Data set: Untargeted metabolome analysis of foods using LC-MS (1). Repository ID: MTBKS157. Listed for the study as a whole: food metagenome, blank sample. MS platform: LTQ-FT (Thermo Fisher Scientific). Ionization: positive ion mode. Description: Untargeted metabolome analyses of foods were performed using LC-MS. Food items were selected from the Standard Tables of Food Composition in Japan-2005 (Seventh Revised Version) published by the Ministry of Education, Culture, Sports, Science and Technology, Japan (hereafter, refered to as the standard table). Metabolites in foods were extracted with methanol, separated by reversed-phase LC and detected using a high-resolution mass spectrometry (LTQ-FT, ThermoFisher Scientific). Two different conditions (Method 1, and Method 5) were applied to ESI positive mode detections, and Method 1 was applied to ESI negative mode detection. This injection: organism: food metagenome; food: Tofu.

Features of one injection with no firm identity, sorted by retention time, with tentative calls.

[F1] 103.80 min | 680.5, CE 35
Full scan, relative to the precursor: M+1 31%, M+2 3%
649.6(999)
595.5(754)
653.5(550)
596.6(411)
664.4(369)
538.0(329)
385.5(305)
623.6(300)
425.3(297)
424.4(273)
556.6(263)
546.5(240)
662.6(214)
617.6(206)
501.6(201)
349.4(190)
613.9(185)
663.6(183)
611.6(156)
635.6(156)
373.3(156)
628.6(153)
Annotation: Likely inorganic or metal-containing ion.

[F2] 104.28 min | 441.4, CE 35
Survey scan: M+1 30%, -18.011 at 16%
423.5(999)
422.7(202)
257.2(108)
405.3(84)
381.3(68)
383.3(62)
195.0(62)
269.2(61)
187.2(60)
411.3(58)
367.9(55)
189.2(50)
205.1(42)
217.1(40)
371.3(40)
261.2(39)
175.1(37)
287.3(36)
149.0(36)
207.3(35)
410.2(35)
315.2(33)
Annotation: Tentative composition C30H49O2+. A better scan would help confirm this.

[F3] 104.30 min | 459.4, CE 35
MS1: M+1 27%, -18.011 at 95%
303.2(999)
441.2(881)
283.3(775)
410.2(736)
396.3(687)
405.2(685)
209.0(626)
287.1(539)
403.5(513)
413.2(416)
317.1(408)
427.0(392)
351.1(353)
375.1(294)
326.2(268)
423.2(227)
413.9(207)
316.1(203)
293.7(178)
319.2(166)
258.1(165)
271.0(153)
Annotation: Tentative composition C30H51O3+. This ion alone may not settle the call.

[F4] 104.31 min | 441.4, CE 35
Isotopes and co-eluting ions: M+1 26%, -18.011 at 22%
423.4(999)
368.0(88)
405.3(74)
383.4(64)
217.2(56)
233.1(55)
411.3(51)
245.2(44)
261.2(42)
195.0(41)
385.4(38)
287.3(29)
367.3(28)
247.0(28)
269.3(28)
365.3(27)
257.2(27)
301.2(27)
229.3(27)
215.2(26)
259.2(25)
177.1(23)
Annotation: Tentative composition C30H49O2+. A better scan would help confirm this.

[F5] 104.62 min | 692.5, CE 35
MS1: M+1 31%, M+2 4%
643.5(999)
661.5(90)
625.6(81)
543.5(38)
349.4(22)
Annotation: Likely inorganic or metal-containing ion.

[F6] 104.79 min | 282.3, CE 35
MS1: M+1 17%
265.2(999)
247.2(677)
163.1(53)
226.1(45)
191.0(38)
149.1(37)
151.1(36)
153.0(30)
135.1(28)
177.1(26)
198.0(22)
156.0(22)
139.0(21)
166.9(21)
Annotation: Tentative composition C18H36NO+. A better scan would help confirm this.

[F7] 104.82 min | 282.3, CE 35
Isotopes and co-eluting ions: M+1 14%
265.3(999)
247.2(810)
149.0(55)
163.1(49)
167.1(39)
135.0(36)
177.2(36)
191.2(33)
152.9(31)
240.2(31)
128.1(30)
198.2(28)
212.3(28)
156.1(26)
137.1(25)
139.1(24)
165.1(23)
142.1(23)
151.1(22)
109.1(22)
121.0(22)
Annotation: Ion formula C18H36NO+; adduct and structure open. A better scan would help confirm this.

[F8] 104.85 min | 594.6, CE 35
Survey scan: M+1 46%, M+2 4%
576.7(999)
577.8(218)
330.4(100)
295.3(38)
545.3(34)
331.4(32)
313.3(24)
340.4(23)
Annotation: Likely inorganic or metal-containing ion. A better scan would help confirm this.

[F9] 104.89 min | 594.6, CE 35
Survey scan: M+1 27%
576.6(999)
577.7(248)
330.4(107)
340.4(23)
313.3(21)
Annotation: Likely inorganic or metal-containing ion. A better scan would help confirm this.

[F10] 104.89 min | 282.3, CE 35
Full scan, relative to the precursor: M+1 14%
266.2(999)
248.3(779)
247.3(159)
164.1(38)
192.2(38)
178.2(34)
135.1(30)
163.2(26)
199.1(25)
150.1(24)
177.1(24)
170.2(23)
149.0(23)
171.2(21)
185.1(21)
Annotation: Tentative composition C18H36NO+. A better scan would help confirm this.

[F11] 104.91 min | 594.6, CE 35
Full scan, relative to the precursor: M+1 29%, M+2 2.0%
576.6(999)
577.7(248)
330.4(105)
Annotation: Likely inorganic or metal-containing ion. A better scan would help confirm this.

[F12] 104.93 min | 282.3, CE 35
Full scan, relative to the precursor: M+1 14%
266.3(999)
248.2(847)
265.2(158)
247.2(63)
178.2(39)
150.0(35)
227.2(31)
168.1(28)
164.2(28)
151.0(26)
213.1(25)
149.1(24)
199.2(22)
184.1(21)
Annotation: Tentative composition C18H36NO+. A better scan would help confirm this.

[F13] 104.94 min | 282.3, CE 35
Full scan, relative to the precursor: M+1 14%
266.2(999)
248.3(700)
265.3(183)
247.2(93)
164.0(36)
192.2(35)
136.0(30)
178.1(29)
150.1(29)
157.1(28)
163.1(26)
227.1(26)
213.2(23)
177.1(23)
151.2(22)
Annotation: Tentative composition C18H36NO+. A better scan would help confirm this.

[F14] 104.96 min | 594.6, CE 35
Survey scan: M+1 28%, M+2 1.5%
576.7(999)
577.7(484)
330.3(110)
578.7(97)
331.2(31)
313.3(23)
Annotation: Likely inorganic or metal-containing ion. A better scan would help confirm this.

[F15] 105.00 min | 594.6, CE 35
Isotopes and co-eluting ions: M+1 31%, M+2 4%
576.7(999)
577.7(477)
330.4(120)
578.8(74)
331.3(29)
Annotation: Likely inorganic or metal-containing ion. A better scan would help confirm this.

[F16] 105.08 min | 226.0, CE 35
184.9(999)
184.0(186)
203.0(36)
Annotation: Likely inorganic or metal-containing ion.

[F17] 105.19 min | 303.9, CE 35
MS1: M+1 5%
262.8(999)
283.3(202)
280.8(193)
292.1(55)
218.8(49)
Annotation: Likely inorganic or metal-containing ion.

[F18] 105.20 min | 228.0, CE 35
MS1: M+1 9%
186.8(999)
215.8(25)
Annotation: Likely inorganic or metal-containing ion.

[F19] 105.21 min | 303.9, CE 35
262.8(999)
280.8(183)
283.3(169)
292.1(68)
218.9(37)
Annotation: Likely inorganic or metal-containing ion.

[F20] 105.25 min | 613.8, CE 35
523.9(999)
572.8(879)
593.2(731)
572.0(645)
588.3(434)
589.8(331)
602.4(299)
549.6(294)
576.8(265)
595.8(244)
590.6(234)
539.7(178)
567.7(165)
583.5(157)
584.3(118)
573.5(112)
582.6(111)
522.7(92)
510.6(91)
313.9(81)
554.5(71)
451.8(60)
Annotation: Likely inorganic or metal-containing ion. The spectrum may be mixed.

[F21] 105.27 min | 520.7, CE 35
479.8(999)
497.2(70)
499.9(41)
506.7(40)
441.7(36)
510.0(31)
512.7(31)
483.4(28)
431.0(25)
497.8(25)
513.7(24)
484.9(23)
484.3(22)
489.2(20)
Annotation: Likely inorganic or metal-containing ion. The spectrum may be mixed.

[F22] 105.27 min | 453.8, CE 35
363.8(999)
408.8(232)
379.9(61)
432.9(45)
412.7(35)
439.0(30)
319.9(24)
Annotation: Likely inorganic or metal-containing ion.
